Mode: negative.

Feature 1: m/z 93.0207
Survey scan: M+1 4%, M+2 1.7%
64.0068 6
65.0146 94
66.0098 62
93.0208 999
Ion C3HN4-, likely [M-H]- of C3H2N4; structure open. Observed at 347 s. Energy setting: 40.

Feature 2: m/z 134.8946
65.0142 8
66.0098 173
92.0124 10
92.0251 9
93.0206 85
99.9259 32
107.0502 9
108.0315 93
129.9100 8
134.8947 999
No confident formula. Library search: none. The spectrum may be mixed. Observed at 345 s. Energy setting: 40.

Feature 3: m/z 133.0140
71.0141 594 C3H3O2- (loss of CH2O3)
97.1356 192
115.0039 999 C4H3O4- (loss of H2O)
133.0146 644 C4H5O5- (precursor)
Ion C4H5O5-, likely [M-H]- of C4H6O5; structure open. (p = 0.85) The spectrum may be mixed. Observed at 341 s. Energy setting: 40.
Candidates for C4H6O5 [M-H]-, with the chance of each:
Malic acid, O=C(O)CC(O)C(=O)O 0.43
2,4,4-trihydroxybut-3-enoic acid, O=C(O)C(O)C=C(O)O 0.22
2,3-dihydroxy-4-oxobutanoic acid, O=CC(O)C(O)C(=O)O 0.06
something else 0.29

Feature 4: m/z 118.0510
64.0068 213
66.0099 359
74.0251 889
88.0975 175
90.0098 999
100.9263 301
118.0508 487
Composition C4H8NO3-; not identified further. The spectrum may be mixed. Observed at 345 s. Energy setting: 25.

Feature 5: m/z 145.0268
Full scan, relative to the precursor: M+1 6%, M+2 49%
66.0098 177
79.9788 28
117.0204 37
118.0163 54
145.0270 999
Ion C5HN6-, likely [M-H]- of C5H2N6; structure open. Observed at 345 s. Energy setting: 40.

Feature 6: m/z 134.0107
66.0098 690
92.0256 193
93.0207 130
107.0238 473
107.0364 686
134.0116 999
No confident formula. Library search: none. The spectrum may be mixed. Observed at 343 s. Energy setting: 40.

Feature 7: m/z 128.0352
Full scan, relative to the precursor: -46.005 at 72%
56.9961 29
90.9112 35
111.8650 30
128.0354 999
Composition C5H6NO3-; not identified further. Observed at 341 s. Energy setting: 20.

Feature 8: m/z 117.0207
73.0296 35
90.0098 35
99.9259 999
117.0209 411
Composition C5HN4-; not identified further. May be an in-source fragment. The spectrum may be mixed. Observed at 348 s. Energy setting: 40.

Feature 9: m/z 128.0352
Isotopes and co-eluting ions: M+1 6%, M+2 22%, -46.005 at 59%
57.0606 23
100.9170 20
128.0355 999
Composition C5H6NO3-; not identified further. This scan alone may not settle the call. Observed at 346 s. Energy setting: 20.

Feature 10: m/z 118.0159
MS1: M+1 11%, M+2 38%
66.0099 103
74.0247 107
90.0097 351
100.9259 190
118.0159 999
Composition C4N5-; not identified further. Observed at 346 s. Energy setting: 40.

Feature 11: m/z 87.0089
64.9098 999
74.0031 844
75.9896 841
Best ion formula, uncertain: C3H3O3-. Some main peaks are unassigned, so the spectrum may be mixed. Observed at 341 s. Energy setting: 20.

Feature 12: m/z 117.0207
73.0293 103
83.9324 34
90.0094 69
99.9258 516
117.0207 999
Likely inorganic or metal-containing ion. This scan alone may not settle the call. (p = 0.78). Observed at 342 s. Energy setting: 40.

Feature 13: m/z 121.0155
65.0148 44 C3HN2- (loss of CN2O)
66.0098 27
93.0098 33
93.0209 59
94.0244 35
121.0161 999 C4HN4O- (precursor)
Best ion formula, uncertain: C4HN4O-. (p = 0.81). Observed at 344 s. Energy setting: 40.
Candidates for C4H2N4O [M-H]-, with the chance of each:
O=C1N=Nc2nc[nH]c21 (in silico) 0.05
OC1=NN=C2C=NN=C12 (in silico) 0.04
1H-imidazo[4,5-d]imidazol-5-one, O=C1N=c2nc[nH]c2=N1 0.03
O=C1N=CN=C2NN=C12 (in silico) 0.03
something else 0.85

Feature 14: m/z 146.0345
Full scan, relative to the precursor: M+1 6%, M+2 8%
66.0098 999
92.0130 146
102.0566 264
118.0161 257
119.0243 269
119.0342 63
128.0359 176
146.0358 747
Precursor loses HCN to 119.0243. No confident formula. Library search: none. Observed at 346 s. Energy setting: 40.

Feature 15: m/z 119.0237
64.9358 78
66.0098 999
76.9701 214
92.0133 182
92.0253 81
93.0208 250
Precursor loses HCN to 92.0133. No confident formula. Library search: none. Observed at 342 s. Energy setting: 40.

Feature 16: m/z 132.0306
88.0407 552 C3H6NO2- (loss of CO2)
97.0358 229
115.0038 281 C4H3O4- (loss of NH3)
127.9437 227
132.0309 999 C4H6NO4- (precursor)
Tentatively Aspartic acid, NC(CC(=O)O)C(=O)O or a related isomer (C4H7NO4, [M-H]-). (p = 0.53). Observed at 343 s. Energy setting: 20.
Candidates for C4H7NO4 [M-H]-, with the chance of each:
Aspartic acid, NC(CC(=O)O)C(=O)O 0.49
something else 0.51

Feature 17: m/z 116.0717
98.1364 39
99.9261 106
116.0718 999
Best ion formula, uncertain: C5H10NO2-. This scan alone may not settle the call. Observed at 344 s. Energy setting: 30.

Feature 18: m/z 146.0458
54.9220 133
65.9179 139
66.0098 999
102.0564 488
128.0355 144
Ion C5H8NO4-, likely [M-H]- of C5H9NO4; structure open. The spectrum may be mixed. Observed at 345 s. Energy setting: 50.

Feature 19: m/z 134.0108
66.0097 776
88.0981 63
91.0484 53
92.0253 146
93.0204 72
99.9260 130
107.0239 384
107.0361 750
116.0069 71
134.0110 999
No confident formula. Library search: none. The spectrum may be mixed. Observed at 349 s. Energy setting: 40.

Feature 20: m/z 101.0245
52.0186 728
73.0295 999 C3H5O2- (loss of CO)
Composition C4H5O3-; not identified further. This scan alone may not settle the call. (p = 0.96) The spectrum may be mixed. Observed at 344 s. Energy setting: 40.

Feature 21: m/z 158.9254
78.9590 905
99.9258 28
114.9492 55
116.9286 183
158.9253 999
Likely inorganic or metal-containing ion. (p = 0.80) The spectrum may be mixed. Observed at 347 s. Energy setting: 40.

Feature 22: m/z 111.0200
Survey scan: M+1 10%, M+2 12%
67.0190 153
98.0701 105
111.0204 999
Composition C4H3N2O2-; not identified further. This scan alone may not settle the call. Observed at 346 s. Energy setting: 30.

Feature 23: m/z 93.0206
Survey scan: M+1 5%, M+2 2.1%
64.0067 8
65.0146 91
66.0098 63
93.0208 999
Ion C3HN4-, likely [M-H]- of C3H2N4; structure open. Observed at 342 s. Energy setting: 40.

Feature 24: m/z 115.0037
71.0139 999 C3H3O2- (loss of CO2)
100.0825 418
115.0036 670 C4H3O4- (precursor)
Ion C4H3O4-, likely [M-H]- of C4H4O4; structure open. This scan alone may not settle the call. (p = 0.84) The spectrum may be mixed. Observed at 344 s. Energy setting: 10.
Candidates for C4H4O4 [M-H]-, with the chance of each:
Fumaric acid, O=C(O)C=CC(=O)O 0.14
3-hydroxy-4-oxobut-2-enoic acid, O=CC(O)=CC(=O)O 0.03
something else 0.83

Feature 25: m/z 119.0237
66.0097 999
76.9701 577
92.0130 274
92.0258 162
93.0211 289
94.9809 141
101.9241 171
No confident formula. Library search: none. The spectrum may be mixed. Observed at 348 s. Energy setting: 40.

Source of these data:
Acquired on: Thermo Orbitrap Exploris 120
Run type: pooled QC
This injection: chromatography: HILIC; Atlantis Premier BEH Z-HILIC Column (2.1 × 100 mm, 1.7 μm); material: Colon
Title: Metabolic Flux Analysis of Glycolysis and the Pentose Phosphate Pathway Using U-¹³C-Glucose Stable Isotope Tracing in WT type and TIGAR-knockout HIEC-6 cells
Accession: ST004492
